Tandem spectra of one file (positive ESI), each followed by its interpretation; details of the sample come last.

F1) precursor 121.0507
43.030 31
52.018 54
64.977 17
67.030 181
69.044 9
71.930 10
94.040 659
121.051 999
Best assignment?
[M+H]+ of C5H4N4, probably Purine, c1ncc2nc[nH]c2n1.
Peak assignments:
52.018 C3H2N+
67.030 C3H3N2+
94.040 C4H4N3+
121.051 C5H5N4+ precursor
Ranked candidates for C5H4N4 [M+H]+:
Purine, c1ncc2nc[nH]c2n1 0.86
other 0.14

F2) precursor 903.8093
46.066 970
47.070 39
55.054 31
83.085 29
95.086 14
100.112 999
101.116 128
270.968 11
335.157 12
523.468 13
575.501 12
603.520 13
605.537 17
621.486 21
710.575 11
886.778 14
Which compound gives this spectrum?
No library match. No confident formula. Low-mass fragments fit 100.112 C6H14N+, 46.066 C2H8N+.

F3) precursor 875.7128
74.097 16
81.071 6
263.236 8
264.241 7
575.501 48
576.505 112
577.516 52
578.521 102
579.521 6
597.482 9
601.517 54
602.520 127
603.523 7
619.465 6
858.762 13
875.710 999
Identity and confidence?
Tentative composition C55H96NaO6+.
Peak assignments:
81.071 C6H9+
619.465 C39H64NaO4+
875.710 C55H96NaO6+ precursor

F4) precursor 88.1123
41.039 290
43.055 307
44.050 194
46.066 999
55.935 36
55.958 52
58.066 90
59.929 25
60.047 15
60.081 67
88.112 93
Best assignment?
Likely formula C5H13N ([M+H]+, ion C5H14N+). Likely class: Organonitrogen compounds.
Peak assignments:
41.039 C3H5+
43.055 C3H7+
44.050 C2H6N+
46.066 C2H8N+
58.066 C3H8N+
60.081 C3H10N+
88.112 C5H14N+ precursor
Ranked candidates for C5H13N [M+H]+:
N-ethylpropan-1-amine, CCCNCC 0.16
N,N-dimethylpropan-1-amine, CCCN(C)C 0.08
N-ethylpropan-2-amine, CCNC(C)C 0.04
methanidyl-methyl-propan-2-ylazanium, [CH2-][NH+](C)C(C)C 0.03
other 0.69

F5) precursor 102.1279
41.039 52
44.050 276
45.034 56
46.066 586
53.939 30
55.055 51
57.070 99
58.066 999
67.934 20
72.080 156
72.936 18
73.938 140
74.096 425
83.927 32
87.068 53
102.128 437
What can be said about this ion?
[M+H]+ of C6H15N, probably Triethylamine, CCN(CC)CC. Likely class: Organonitrogen compounds.
Peak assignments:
41.039 C3H5+
44.050 C2H6N+
46.066 C2H8N+
55.055 C4H7+
57.070 C4H9+
58.066 C3H8N+
72.080 C4H10N+
74.096 C4H12N+
102.128 C6H16N+ precursor
Ranked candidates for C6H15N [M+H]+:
Triethylamine, CCN(CC)CC 0.80
other 0.20

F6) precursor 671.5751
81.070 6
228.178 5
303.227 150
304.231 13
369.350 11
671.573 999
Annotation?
Tentatively the lipid CE 18:2 (C45H76O2, [M+Na]+).
Peak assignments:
303.227 C18H32NaO2+
671.573 C45H76NaO2+ precursor

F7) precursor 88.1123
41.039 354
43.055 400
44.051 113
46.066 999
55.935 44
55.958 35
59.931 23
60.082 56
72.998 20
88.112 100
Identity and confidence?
Likely formula C5H13N ([M+H]+, ion C5H14N+). Likely class: Organonitrogen compounds.
Peak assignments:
41.039 C3H5+
43.055 C3H7+
44.051 C2H6N+
46.066 C2H8N+
60.082 C3H10N+
88.112 C5H14N+ precursor
Ranked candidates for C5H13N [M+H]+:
N-ethylpropan-1-amine, CCCNCC 0.16
N,N-dimethylpropan-1-amine, CCCN(C)C 0.08
N-ethylpropan-2-amine, CCNC(C)C 0.04
methanidyl-methyl-propan-2-ylazanium, [CH2-][NH+](C)C(C)C 0.03
other 0.69

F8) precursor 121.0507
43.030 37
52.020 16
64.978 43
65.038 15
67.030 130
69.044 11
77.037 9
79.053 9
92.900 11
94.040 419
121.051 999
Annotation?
[M+H]+ of C5H4N4, probably Purine, c1ncc2nc[nH]c2n1.
Peak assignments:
67.030 C3H3N2+
94.040 C4H4N3+
121.051 C5H5N4+ precursor
Ranked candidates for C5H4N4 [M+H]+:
Purine, c1ncc2nc[nH]c2n1 0.85
other 0.15

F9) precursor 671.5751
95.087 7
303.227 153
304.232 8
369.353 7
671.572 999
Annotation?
Tentatively the lipid CE 18:2 (C45H76O2, [M+Na]+).
Peak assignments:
303.227 C18H32NaO2+
369.353 C27H45+
671.572 C45H76NaO2+ precursor

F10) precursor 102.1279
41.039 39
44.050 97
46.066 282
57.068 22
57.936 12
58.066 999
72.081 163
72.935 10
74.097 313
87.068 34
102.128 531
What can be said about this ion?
[M+H]+ of C6H15N, probably Triethylamine, CCN(CC)CC. Likely class: Organonitrogen compounds.
Peak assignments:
44.050 C2H6N+
46.066 C2H8N+
58.066 C3H8N+
72.081 C4H10N+
74.097 C4H12N+
102.128 C6H16N+ precursor
Ranked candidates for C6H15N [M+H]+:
Triethylamine, CCN(CC)CC 0.80
other 0.20

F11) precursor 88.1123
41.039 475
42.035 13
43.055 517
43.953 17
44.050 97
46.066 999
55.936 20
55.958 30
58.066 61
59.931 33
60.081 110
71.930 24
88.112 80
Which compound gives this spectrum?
Likely formula C5H13N ([M+H]+, ion C5H14N+). Likely class: Organonitrogen compounds.
Peak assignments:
41.039 C3H5+
43.055 C3H7+
44.050 C2H6N+
46.066 C2H8N+
58.066 C3H8N+
60.081 C3H10N+
88.112 C5H14N+ precursor
Ranked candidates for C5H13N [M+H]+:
N-ethylpropan-1-amine, CCCNCC 0.16
N,N-dimethylpropan-1-amine, CCCN(C)C 0.08
N-ethylpropan-2-amine, CCNC(C)C 0.04
methanidyl-methyl-propan-2-ylazanium, [CH2-][NH+](C)C(C)C 0.03
other 0.69

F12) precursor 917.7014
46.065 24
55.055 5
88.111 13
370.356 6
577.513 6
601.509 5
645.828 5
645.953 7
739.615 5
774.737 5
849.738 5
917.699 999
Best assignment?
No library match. No confident formula. Low-mass fragments fit 88.111 C5H14N+, 55.055 C4H7+, 46.065 C2H8N+.

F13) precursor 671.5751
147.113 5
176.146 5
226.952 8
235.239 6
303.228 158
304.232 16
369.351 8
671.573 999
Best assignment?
Tentatively the lipid CE 18:2 (C45H76O2, [M+Na]+).
Peak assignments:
303.228 C18H32NaO2+
671.573 C45H76NaO2+ precursor

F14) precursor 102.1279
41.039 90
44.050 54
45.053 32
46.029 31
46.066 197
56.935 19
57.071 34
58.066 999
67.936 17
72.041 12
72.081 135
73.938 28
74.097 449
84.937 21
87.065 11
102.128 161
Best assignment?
[M+H]+ of C6H15N, probably Triethylamine, CCN(CC)CC. Likely class: Organonitrogen compounds.
Peak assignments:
41.039 C3H5+
44.050 C2H6N+
46.066 C2H8N+
58.066 C3H8N+
72.081 C4H10N+
74.097 C4H12N+
102.128 C6H16N+ precursor
Ranked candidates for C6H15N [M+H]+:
Triethylamine, CCN(CC)CC 0.80
other 0.20

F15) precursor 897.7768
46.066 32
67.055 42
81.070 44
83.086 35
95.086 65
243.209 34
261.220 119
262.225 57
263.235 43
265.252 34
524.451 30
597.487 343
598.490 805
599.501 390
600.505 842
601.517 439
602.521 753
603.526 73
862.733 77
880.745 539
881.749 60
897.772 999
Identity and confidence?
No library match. No confident formula. Precursor loses NH3 to 880.745. Low-mass fragments fit 95.086 C7H11+, 81.070 C6H9+, 67.055 C5H7+.

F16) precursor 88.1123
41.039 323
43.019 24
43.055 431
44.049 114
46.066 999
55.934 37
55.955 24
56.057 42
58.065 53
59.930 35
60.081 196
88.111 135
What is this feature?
Likely formula C5H13N ([M+H]+, ion C5H14N+). Likely class: Organonitrogen compounds.
Peak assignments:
41.039 C3H5+
43.055 C3H7+
44.049 C2H6N+
46.066 C2H8N+
58.065 C3H8N+
60.081 C3H10N+
88.111 C5H14N+ precursor
Ranked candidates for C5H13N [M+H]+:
N-ethylpropan-1-amine, CCCNCC 0.16
N,N-dimethylpropan-1-amine, CCCN(C)C 0.08
N-ethylpropan-2-amine, CCNC(C)C 0.04
methanidyl-methyl-propan-2-ylazanium, [CH2-][NH+](C)C(C)C 0.03
other 0.69

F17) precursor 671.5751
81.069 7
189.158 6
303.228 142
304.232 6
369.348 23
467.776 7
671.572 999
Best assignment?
Tentatively the lipid CE 18:2 (C45H76O2, [M+Na]+).
Peak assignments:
303.228 C18H32NaO2+
671.572 C45H76NaO2+ precursor

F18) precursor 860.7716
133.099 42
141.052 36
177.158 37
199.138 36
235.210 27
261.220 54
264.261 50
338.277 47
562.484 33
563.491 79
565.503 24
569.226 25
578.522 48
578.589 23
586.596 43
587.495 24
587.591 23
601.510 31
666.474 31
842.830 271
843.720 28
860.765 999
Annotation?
Tentative composition C54H102NO6+.

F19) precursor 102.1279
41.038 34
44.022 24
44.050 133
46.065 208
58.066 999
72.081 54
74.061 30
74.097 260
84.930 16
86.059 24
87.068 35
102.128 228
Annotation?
[M+H]+ of C6H15N, probably Triethylamine, CCN(CC)CC. Likely class: Organonitrogen compounds.
Peak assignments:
44.050 C2H6N+
46.065 C2H8N+
58.066 C3H8N+
72.081 C4H10N+
74.097 C4H12N+
102.128 C6H16N+ precursor
Ranked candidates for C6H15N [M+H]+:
Triethylamine, CCN(CC)CC 0.80
other 0.20

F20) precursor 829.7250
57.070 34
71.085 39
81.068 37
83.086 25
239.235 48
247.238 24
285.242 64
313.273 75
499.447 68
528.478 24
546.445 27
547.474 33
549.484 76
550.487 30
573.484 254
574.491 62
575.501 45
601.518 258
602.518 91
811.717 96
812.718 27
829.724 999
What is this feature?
Tentative composition C53H97O6+.
Peak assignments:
57.070 C4H9+
71.085 C5H11+
81.068 C6H9+
83.086 C6H11+
239.235 C16H31O+
285.242 C17H33O3+
313.273 C19H37O3+
499.447 C34H59O2+
547.474 C35H63O4+
549.484 C35H65O4+
573.484 C37H65O4+
575.501 C37H67O4+
601.518 C39H69O4+
811.717 C53H95O5+
829.724 C53H97O6+ precursor

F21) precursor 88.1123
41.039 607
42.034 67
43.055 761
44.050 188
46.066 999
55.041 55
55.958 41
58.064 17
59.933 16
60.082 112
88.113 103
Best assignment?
Likely formula C5H13N ([M+H]+, ion C5H14N+). Likely class: Organonitrogen compounds.
Peak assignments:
41.039 C3H5+
43.055 C3H7+
44.050 C2H6N+
46.066 C2H8N+
60.082 C3H10N+
88.113 C5H14N+ precursor
Ranked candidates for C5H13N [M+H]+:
N-ethylpropan-1-amine, CCCNCC 0.16
N,N-dimethylpropan-1-amine, CCCN(C)C 0.08
N-ethylpropan-2-amine, CCNC(C)C 0.04
methanidyl-methyl-propan-2-ylazanium, [CH2-][NH+](C)C(C)C 0.03
other 0.69

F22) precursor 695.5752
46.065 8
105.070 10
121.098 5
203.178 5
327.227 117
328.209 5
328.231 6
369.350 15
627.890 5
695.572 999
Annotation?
Probably CE 20:4, C47H76O2, as [M+Na]+.
Peak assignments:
105.070 C8H9+
327.227 C20H32NaO2+
695.572 C47H76NaO2+ precursor

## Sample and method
Sample origin: Homo sapiens
Acquired on: 6545 Q-TOF LC/MS
Project: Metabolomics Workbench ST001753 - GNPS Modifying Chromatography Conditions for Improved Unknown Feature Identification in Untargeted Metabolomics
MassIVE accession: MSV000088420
